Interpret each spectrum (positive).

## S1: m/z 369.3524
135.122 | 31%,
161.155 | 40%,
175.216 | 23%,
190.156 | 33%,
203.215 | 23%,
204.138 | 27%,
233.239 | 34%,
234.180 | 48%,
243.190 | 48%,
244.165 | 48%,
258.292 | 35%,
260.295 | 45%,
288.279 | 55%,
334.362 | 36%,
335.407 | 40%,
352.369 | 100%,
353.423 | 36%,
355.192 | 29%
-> Ion formula C27H45+; adduct and structure open. A better scan would help confirm this. Some main peaks are unassigned, so the spectrum may be mixed. Elutes at 2066 s.

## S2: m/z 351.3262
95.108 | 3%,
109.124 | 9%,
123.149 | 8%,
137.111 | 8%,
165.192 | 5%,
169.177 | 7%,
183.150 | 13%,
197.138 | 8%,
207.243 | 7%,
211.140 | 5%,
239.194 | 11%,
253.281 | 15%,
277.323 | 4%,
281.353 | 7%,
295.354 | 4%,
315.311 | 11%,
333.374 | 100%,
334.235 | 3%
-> Ion formula C23H43O2+; adduct and structure open. A better scan would help confirm this. Some main peaks are unassigned, so the spectrum may be mixed. Elutes at 2072 s.

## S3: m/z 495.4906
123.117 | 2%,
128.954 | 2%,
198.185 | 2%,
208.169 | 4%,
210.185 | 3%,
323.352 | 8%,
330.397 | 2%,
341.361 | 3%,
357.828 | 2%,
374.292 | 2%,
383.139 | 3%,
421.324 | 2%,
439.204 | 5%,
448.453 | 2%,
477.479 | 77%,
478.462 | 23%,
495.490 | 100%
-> Ion C31H63N2O2+, likely [M+H]+ of C31H62N2O2; structure open. Estimated probability 0.89. Elutes at 2102 s.
Peaks:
m/z 208.169 C13H22NO+
m/z 477.479 C31H61N2O+
m/z 478.462 C31H60NO2+
m/z 495.490 C31H63N2O2+ precursor

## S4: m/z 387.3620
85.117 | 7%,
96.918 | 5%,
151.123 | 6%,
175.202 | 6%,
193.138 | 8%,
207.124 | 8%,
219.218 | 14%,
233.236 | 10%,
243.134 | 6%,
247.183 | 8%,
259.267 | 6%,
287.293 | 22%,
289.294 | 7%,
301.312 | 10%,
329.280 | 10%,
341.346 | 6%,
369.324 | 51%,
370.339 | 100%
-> Ion formula probably C27H47O+. A better scan would help confirm this. Elutes at 2116 s.

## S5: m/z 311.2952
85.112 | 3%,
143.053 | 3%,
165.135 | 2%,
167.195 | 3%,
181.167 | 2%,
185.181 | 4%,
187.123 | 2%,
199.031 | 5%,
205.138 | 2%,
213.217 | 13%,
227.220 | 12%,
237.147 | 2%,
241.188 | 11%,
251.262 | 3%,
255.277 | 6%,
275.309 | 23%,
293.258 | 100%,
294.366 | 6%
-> Ion formula probably C20H39O2+. Some main peaks are unassigned, so the spectrum may be mixed. Elutes at 2120 s.

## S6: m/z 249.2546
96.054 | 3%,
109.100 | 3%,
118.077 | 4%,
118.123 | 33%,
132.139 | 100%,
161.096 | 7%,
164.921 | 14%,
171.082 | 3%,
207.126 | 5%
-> Fragments with one fitting formula: 132.139 C7H18NO+, 118.123 C6H16NO+. Formula: undetermined. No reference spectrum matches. Elutes at 2125 s.

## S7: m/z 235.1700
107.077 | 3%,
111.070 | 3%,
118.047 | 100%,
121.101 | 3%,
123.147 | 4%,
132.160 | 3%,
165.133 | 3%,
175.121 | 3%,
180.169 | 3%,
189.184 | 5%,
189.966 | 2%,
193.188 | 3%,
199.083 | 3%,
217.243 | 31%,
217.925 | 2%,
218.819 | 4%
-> Ion formula C15H23O2+; adduct and structure open. A better scan would help confirm this. Some main peaks are unassigned, so the spectrum may be mixed. Elutes at 2129 s.

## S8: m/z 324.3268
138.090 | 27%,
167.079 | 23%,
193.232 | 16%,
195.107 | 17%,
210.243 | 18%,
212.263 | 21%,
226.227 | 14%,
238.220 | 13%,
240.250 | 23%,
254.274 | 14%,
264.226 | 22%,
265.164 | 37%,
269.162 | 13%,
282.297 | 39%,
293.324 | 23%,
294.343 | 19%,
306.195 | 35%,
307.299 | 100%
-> Ion formula probably C21H42NO+. Some main peaks are unassigned, so the spectrum may be mixed. Elutes at 2136 s.

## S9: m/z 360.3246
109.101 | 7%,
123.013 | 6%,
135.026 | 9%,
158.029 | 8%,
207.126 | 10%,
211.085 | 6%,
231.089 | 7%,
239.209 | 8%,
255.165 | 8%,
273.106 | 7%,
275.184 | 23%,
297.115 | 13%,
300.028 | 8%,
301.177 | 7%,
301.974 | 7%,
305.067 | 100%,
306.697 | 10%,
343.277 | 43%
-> Ion formula C22H43NNaO+; adduct and structure open. This ion alone may not settle the call. Some main peaks are unassigned, so the spectrum may be mixed. Elutes at 2224 s.

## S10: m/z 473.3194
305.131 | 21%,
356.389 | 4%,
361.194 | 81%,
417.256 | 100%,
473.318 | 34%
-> Ion C29H46O3P+, likely [M+H]+ of C29H45O3P; structure open. Estimated probability 0.70. Elutes at 2236 s.
Peaks:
m/z 305.131 C17H22O3P+
m/z 361.194 C21H30O3P+
m/z 417.256 C25H38O3P+
m/z 473.318 C29H46O3P+ precursor
Ranked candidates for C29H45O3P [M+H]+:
CC(C)(C)c1ccc(OP(C)(=O)Oc2ccc(C(C)(C)C)cc2C(C)(C)C)c(C(C)(C)C)c1: 0.30
bis(2,4-ditert-butylphenyl) methyl phosphite, COP(Oc1ccc(C(C)(C)C)cc1C(C)(C)C)Oc1ccc(C(C)(C)C)cc1C(C)(C)C: 0.11
Cc1cc(C(C)(C)C)c(OP(O)Oc2ccc(C(C)(C)C)cc2C(C)(C)C)c(C(C)(C)C)c1: 0.04
Cc1cc(C(C)(C)C)cc(C(C)(C)C)c1OP(O)Oc1ccc(C(C)(C)C)cc1C(C)(C)C: 0.03
not listed: 0.52

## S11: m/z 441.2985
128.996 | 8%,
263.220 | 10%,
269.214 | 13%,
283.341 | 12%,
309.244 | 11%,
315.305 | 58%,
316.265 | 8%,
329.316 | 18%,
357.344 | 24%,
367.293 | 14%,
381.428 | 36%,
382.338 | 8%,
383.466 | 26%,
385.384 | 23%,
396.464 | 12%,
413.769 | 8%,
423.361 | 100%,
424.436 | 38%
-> Ion formula probably C26H42NaO4+. This ion alone may not settle the call. Elutes at 2270 s.

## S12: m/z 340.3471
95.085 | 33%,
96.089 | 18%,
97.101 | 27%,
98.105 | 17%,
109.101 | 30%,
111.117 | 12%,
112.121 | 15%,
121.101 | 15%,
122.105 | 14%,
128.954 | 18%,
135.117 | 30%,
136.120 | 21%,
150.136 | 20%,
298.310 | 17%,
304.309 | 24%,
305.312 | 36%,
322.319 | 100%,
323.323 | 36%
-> Fragments with one fitting formula: 135.117 C10H15+, 121.101 C9H13+, 111.117 C8H15+, 109.101 C8H13+, 97.101 C7H13+, 95.085 C7H11+. Formula: undetermined. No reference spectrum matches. Elutes at 2271 s.

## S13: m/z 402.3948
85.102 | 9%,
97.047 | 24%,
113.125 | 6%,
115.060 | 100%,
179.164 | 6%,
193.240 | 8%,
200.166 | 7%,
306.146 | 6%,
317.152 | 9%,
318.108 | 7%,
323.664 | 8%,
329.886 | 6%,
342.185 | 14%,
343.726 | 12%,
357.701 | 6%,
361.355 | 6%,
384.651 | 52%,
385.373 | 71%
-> Ion formula probably C24H52NO3+. Some main peaks are unassigned, so the spectrum may be mixed. Elutes at 2280 s.

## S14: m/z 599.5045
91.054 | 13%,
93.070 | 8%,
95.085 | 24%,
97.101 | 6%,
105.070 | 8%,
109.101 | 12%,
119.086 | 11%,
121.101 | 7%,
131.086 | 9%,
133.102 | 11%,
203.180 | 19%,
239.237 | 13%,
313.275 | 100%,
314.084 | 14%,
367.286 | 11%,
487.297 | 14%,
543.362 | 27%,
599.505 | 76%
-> Ion formula probably C39H67O4+. Estimated probability 0.83. Elutes at 2344 s.
Peaks:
m/z 91.054 C7H7+
m/z 93.070 C7H9+
m/z 95.085 C7H11+
m/z 97.101 C7H13+
m/z 105.070 C8H9+
m/z 109.101 C8H13+
m/z 119.086 C9H11+
m/z 121.101 C9H13+
m/z 131.086 C10H11+
m/z 133.102 C10H13+
m/z 203.180 C15H23+
m/z 239.237 C16H31O+
m/z 313.275 C19H37O3+
m/z 367.286 C22H39O4+
m/z 599.505 C39H67O4+ precursor

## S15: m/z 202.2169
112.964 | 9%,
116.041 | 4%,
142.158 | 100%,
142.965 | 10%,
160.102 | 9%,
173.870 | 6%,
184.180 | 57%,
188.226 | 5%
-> Ion formula C12H28NO+; adduct and structure open. Elutes at 2350 s.

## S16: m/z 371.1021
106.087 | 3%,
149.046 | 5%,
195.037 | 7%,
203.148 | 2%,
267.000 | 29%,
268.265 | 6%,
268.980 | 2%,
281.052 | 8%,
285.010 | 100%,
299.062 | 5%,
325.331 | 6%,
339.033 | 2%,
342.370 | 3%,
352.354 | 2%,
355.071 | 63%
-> Reads as siloxane background ion. A better scan would help confirm this. Estimated probability 0.93. Elutes at 2382 s.

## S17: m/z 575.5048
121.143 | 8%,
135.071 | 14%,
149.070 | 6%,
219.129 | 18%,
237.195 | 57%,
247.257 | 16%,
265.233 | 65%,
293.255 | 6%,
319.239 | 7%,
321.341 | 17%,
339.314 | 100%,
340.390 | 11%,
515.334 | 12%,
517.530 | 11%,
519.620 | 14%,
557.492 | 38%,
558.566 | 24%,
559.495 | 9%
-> Ion formula probably C37H67O4+. Some main peaks are unassigned, so the spectrum may be mixed. Elutes at 2385 s.

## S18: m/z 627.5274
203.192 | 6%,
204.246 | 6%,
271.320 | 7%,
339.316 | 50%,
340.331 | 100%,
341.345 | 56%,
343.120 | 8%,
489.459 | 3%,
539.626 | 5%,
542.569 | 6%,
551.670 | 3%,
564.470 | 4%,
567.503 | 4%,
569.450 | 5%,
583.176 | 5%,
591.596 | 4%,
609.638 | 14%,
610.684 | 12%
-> Ion formula probably C41H69O4+. The selected precursor is its M+2 isotope peak. Elutes at 2451 s.

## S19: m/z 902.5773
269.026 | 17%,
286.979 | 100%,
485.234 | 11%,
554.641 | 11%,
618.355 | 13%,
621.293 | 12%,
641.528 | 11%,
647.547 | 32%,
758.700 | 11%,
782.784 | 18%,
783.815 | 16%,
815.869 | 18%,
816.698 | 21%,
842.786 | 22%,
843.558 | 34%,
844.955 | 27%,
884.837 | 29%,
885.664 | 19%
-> Ion formula probably C47H85NO13P+. Elutes at 2458 s.

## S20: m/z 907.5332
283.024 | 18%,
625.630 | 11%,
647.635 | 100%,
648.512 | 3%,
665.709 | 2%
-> Ion formula C47H81NaO13P+; adduct and structure open. A better scan would help confirm this. Some main peaks are unassigned, so the spectrum may be mixed. Elutes at 2465 s.

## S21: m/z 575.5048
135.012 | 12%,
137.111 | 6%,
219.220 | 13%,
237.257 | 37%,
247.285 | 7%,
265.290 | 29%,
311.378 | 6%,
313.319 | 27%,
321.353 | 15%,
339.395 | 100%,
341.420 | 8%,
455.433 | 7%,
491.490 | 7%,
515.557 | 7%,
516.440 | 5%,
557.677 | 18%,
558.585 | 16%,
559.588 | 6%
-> Ion formula probably C37H67O4+. Elutes at 2512 s.

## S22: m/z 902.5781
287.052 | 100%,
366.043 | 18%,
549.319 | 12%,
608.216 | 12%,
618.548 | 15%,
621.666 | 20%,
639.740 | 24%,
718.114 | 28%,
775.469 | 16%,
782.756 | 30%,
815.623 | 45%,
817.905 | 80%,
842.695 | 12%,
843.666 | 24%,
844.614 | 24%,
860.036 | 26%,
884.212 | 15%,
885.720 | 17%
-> Ion formula probably C47H85NO13P+. This ion alone may not settle the call. Some main peaks are unassigned, so the spectrum may be mixed. Elutes at 2520 s.

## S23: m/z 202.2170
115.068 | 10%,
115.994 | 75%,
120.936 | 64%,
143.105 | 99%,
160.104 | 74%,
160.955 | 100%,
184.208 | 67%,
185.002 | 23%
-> Ion formula probably C12H28NO+. Some main peaks are unassigned, so the spectrum may be mixed. Elutes at 2521 s.

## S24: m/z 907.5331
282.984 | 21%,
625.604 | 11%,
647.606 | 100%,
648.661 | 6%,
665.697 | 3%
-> Ion formula C47H81NaO13P+; adduct and structure open. A better scan would help confirm this. Elutes at 2596 s.

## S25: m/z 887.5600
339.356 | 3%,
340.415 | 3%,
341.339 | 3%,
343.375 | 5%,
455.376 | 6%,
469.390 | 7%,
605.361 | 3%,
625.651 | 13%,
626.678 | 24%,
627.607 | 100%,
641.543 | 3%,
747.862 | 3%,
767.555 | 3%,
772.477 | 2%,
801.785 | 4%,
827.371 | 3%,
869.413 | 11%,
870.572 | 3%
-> A weak lead: PI 38:5, C47H81O13P, [M+H]+. The selected precursor is its M+2 isotope peak. Estimated probability 0.65. Elutes at 2664 s.

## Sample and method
Sample origin: Homo sapiens
Instrument: LTQ Orbitrap Velos
Run details: material: primary lung fibroblasts; treatment: mock infection (no virus); time: 12 h; method: lipidomics LC-MS/MS, positive mode, HSS T3, LTQ Orbitrap Velos
Data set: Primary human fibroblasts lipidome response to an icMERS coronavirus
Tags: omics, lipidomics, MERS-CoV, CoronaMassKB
